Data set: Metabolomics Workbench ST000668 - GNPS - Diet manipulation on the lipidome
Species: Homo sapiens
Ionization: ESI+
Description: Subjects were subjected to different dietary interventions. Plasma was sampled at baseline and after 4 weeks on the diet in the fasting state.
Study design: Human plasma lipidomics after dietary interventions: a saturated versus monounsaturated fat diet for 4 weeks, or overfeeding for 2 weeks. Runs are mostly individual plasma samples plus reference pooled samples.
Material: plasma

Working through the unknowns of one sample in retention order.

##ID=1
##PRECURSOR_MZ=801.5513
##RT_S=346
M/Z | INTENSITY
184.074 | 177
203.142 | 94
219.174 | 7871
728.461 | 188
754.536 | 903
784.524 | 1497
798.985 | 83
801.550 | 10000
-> Tentatively Irganox 3114, CC(C)(C)c1cc(Cn2c(=O)n(Cc3cc(C(C)(C)C)c(O)c(C(C)(C)C)c3)c(=O)n(Cc3cc(C(C)(C)C)c(O)c(C(C)(C)C)c3)c2=O)cc(C(C)(C)C)c1O (C48H69N3O6, [M+NH4]+). (p = 0.64).
Chance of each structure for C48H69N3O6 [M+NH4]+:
- Irganox 3114, CC(C)(C)c1cc(Cn2c(=O)n(Cc3cc(C(C)(C)C)c(O)c(C(C)(C)C)c3)c(=O)n(Cc3cc(C(C)(C)C)c(O)c(C(C)(C)C)c3)c2=O)cc(C(C)(C)C)c1O 64%
- other 36%
Annotated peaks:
- 801.550: precursor
- 784.524: C48H70N3O6+ (loss of NH3)
- 754.536: C47H70N4O4+•
- 219.174: C15H23O+

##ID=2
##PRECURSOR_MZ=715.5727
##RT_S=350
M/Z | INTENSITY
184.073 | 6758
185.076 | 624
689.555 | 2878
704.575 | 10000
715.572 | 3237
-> Tentative composition C40H80N2O6P+.

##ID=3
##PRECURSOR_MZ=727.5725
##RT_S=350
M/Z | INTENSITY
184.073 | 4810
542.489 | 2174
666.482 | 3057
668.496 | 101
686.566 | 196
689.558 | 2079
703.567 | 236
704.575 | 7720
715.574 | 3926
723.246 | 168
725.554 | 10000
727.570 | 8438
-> Tentative composition C41H80N2O6P+.

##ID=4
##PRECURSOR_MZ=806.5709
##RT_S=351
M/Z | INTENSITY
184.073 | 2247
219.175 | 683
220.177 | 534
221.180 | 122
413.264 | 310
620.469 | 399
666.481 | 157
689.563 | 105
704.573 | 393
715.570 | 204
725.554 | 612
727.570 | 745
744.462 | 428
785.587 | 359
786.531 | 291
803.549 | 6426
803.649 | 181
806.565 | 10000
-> Tentative composition C46H81NO8P+.

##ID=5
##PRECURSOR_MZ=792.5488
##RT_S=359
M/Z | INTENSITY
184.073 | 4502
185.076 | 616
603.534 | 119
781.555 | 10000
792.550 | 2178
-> Tentative composition C45H79NO8P+. A better scan would help confirm this. Some main peaks are unassigned, so the spectrum may be mixed.

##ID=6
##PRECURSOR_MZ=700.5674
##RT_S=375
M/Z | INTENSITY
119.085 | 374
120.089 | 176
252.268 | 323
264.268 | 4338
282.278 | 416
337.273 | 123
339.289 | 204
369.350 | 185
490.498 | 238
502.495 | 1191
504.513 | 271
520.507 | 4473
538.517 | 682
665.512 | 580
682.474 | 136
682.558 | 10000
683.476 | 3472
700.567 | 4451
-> Tentatively the lipid HexCer 34:1;O2 (C40H77NO8, [M+H]+). (p = 0.54).
Annotated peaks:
- 700.567: precursor
- 682.558: C40H76NO7+ (loss of H2O)
- 538.517: C34H68NO3+ (loss of C6H10O5)
- 520.507: C34H66NO2+ (loss of C6H12O6)
- 502.495: C34H64NO+ (loss of C6H14O7)
- 282.278: C18H36NO+
- 264.268: C18H34N+

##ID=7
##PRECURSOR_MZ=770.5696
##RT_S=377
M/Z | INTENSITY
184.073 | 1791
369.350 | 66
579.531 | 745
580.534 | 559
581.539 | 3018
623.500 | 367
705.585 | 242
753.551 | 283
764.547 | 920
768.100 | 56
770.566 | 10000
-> Tentative composition C43H81NO8P+. (p = 0.64).
Annotated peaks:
- 770.566: precursor
- 579.531: C37H71O4+ (loss of C6H10NO4P)
- 184.073: C5H15NO4P+

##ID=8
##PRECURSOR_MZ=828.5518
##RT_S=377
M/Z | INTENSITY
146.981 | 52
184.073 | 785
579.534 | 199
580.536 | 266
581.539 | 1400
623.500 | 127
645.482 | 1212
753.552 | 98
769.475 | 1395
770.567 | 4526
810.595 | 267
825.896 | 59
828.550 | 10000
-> Composition C46H80NNaO8P+; not identified further. This ion alone may not settle the call.
